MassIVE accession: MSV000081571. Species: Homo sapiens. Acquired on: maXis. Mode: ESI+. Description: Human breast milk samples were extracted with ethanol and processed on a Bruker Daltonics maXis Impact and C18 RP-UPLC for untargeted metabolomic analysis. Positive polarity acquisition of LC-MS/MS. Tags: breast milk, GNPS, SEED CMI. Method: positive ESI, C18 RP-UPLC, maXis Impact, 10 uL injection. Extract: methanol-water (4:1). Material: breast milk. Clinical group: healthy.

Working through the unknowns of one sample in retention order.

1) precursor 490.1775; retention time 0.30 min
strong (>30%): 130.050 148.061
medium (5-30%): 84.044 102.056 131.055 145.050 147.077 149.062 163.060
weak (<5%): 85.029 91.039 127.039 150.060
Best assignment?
Reads as magnesium adduct ion (MgC17H30N4O11+).

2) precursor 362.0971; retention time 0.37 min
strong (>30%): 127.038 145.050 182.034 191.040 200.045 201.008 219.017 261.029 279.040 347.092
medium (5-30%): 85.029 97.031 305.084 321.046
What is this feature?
Losses from the precursor: C6H10O5 to 200.045, C6H12O6 to 182.034. By mass alone: 85.029 C4H5O2+.

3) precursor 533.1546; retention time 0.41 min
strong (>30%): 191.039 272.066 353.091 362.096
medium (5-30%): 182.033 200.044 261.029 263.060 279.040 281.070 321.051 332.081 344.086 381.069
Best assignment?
Losses from the precursor: C6H12O6 to 353.091. Formula candidates: C20H29N4O11S+ 0.14.

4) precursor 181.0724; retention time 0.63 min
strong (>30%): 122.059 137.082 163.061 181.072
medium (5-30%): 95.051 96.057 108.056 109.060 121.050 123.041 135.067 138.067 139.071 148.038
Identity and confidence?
Tentatively Theobromine, Cn1cnc2c1c(=O)[nH]c(=O)n2C (C7H8N4O2, [M+H]+).
Candidates for C7H8N4O2 [M+H]+, with the chance of each: 0.58 Theobromine, Cn1cnc2c1c(=O)[nH]c(=O)n2C; 0.42 none of these
Fragment ions: 108.056 = C5H6N3+; 121.050 = C5H5N4+; 122.059 = C5H6N4+•; 135.067 = C6H7N4+; 137.082 = C6H9N4+; 138.067 = C6H8N3O+; 148.038 = C6H4N4O+•; 181.072 = C7H9N4O2+ (precursor)

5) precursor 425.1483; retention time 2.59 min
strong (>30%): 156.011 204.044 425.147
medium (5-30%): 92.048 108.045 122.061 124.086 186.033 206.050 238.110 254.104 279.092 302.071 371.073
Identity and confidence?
By mass alone: 122.061 C7H8NO+, 108.045 C6H6NO+.

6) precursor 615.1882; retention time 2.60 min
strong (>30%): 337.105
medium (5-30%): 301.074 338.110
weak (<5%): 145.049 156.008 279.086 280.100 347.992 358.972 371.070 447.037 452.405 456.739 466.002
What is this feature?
Formula candidates: C22H35N2O18+ 0.14.

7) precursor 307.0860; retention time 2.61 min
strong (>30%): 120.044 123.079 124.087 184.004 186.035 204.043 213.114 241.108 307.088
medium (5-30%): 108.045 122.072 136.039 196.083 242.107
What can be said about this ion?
Ion formula C13H15N4O3S+; adduct and structure open. Likely class: Benzene and substituted derivatives.
Fragment ions: 108.045 = C6H6NO+; 120.044 = C5H4N4+•; 122.072 = C6H8N3+; 123.079 = C6H9N3+•; 124.087 = C6H10N3+; 136.039 = C5H4N4O+•; 186.035 = C8H10O3S+•; 213.114 = C12H13N4+; 307.088 = C13H15N4O3S+ (precursor)

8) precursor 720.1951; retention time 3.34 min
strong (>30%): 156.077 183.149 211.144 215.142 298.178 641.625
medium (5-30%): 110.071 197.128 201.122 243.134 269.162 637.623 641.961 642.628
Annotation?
By mass alone: 156.077 C6H10N3O2+, 110.071 C5H8N3+. Often a marker: 110.071 (histidine immonium); isomers are possible.

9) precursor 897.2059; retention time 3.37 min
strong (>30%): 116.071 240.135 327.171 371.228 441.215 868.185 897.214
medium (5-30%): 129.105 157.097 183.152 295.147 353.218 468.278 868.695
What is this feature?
By mass alone: 116.071 C5H10NO2+.

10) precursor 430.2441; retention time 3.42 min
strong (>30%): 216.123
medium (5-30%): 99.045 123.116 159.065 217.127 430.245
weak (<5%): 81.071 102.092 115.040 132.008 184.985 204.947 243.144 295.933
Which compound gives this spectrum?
Tentative composition C21H36NO8+. A better scan would help confirm this.
Fragment ions: 99.045 = C5H7O2+; 115.040 = C5H7O3+; 123.116 = C9H15+; 159.065 = C7H11O4+; 216.123 = C10H18NO4+; 430.245 = C21H36NO8+ (precursor)

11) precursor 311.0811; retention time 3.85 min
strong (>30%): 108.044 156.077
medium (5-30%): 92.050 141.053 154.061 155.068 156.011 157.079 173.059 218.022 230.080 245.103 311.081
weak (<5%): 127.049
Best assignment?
[M+H]+ of C12H14N4O4S, probably Sulfadimethoxine, COc1cc(NS(=O)(=O)c2ccc(N)cc2)nc(OC)n1. Likely class: Benzene and substituted derivatives.
Candidates for C12H14N4O4S [M+H]+, with the chance of each: 0.78 Sulfadimethoxine, COc1cc(NS(=O)(=O)c2ccc(N)cc2)nc(OC)n1; 0.09 sulphamoprine, COc1cc(OC)nc(NS(=O)(=O)c2ccc(N)cc2)n1; 0.05 Sulfadoxine, COc1ncnc(NS(=O)(=O)c2ccc(N)cc2)c1OC; 0.08 none of these
Fragment ions: 92.050 = C6H6N+; 108.044 = C6H6NO+; 156.011 = C6H6NO2S+; 156.077 = C6H10N3O2+; 173.059 = C9H7N3O+•; 245.103 = C12H13N4O2+; 311.081 = C12H15N4O4S+ (precursor)

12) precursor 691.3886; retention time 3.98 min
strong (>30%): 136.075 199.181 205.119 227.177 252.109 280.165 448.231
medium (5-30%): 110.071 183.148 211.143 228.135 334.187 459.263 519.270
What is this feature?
By mass alone: 110.071 C5H8N3+. Often a marker: 110.071 (histidine immonium); isomers are possible.

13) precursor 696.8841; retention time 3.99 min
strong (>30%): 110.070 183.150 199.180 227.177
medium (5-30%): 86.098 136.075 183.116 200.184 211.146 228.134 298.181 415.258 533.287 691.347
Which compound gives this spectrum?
By mass alone: 86.098 C5H12N+. Often a marker: 86.098 (leucine or isoleucine immonium); isomers are possible.

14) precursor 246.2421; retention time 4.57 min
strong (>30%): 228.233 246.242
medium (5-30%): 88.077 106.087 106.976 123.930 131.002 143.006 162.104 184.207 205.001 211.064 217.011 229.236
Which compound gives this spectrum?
Ion formula C14H32NO2+; adduct and structure open.

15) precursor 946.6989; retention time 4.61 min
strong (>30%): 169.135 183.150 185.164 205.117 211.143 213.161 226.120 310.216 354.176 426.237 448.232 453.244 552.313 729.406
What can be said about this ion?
By mass alone: 169.135 C9H17N2O+.

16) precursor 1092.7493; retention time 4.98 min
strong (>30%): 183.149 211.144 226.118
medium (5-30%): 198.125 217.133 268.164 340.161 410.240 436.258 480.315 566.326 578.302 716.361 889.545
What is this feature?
Tentative composition C53H98N13O11+.
Fragment ions: 198.125 = C9H16N3O2+; 217.133 = C11H15N5+•; 226.118 = C8H14N6O2+•; 268.164 = C9H18N9O+; 716.361 = C27H48N12O11+•; 889.545 = C44H73N8O11+

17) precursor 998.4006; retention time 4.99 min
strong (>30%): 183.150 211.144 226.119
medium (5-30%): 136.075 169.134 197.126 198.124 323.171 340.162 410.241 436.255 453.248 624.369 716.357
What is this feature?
Not annotated.

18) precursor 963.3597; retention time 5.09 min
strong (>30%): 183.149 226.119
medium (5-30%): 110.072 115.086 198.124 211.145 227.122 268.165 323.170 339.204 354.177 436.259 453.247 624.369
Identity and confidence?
By mass alone: 115.086 C5H11N2O+.

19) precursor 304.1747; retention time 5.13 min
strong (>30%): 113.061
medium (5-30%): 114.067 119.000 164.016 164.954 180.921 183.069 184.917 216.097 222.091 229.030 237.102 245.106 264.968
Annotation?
Tentative composition C14H26NO6+. A better scan would help confirm this.

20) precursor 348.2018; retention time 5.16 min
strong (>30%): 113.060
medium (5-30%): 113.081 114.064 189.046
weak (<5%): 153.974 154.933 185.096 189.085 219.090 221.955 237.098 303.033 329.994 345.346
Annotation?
Tentatively Tetraethylene glycol dimethacrylate, C=C(C)C(=O)OCCOCCOCCOCCOC(=O)C(=C)C (C16H26O7, [M+NH4]+).
Candidates for C16H26O7 [M+NH4]+, with the chance of each: 0.57 Tetraethylene glycol dimethacrylate, C=C(C)C(=O)OCCOCCOCCOCCOC(=O)C(=C)C; 0.43 none of these
Fragment ions: 113.060 = C6H9O2+; 185.096 = C13H13O+; 237.098 = C9H17O7+

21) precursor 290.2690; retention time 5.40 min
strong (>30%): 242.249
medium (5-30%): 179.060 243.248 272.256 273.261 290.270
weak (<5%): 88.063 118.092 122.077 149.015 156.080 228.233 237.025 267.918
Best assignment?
Ion formula C16H36NO3+; adduct and structure open. A better scan would help confirm this.
Fragment ions: 242.249 = C15H32NO+; 290.270 = C16H36NO3+ (precursor)

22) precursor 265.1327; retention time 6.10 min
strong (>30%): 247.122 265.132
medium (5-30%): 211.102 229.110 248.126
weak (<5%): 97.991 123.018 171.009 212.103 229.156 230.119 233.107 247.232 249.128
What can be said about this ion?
Losses from the precursor: H2O to 247.122, 3 H2O to 211.102.

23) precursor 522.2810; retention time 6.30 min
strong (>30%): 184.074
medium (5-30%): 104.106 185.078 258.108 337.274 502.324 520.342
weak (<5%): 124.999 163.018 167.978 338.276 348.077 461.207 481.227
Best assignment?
Tentatively the lipid LPS 18:2 (C24H44NO9P, [M+H]+). A better scan would help confirm this.
Fragment ions: 184.074 = C5H15NO4P+; 337.274 = C21H37O3+

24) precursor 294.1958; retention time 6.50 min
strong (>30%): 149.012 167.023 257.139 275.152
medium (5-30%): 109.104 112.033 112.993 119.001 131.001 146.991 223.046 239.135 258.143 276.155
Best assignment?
Unknown.

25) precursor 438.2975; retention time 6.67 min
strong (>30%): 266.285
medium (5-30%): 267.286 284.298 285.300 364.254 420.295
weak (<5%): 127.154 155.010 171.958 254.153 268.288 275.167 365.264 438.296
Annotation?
Tentatively the lipid LPE O-16:1 (C21H44NO6P, [M+H]+). A better scan would help confirm this.
Fragment ions: 266.285 = C18H36N+; 438.296 = C21H45NO6P+ (precursor)

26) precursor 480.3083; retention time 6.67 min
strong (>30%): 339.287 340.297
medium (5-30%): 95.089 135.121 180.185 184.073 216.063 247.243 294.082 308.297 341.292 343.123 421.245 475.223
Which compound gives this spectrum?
Ion formula C23H47NO7P+; adduct and structure open.

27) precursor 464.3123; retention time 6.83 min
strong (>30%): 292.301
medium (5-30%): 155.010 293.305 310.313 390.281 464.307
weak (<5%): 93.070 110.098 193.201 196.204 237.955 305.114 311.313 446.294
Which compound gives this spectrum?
Tentatively the lipid LPE O-18:2 (C23H46NO6P, [M+H]+). A better scan would help confirm this.
Fragment ions: 93.070 = C7H9+; 110.098 = C7H12N+; 292.301 = C20H38N+; 310.313 = C20H40NO+

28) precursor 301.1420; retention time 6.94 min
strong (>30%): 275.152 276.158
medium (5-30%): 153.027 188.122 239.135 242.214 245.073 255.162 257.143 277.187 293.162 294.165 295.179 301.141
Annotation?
Tentative composition C16H22NaO4+. Another ion of the same compound would help confirm this. Much of the strong signal is not assigned to this ion.

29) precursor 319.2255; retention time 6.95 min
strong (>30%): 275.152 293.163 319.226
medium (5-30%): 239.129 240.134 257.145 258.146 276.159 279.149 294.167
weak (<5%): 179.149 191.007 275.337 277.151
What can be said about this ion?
Tentative composition C18H32NaO3+. Another ion of the same compound would help confirm this. Much of the strong signal is not assigned to this ion.
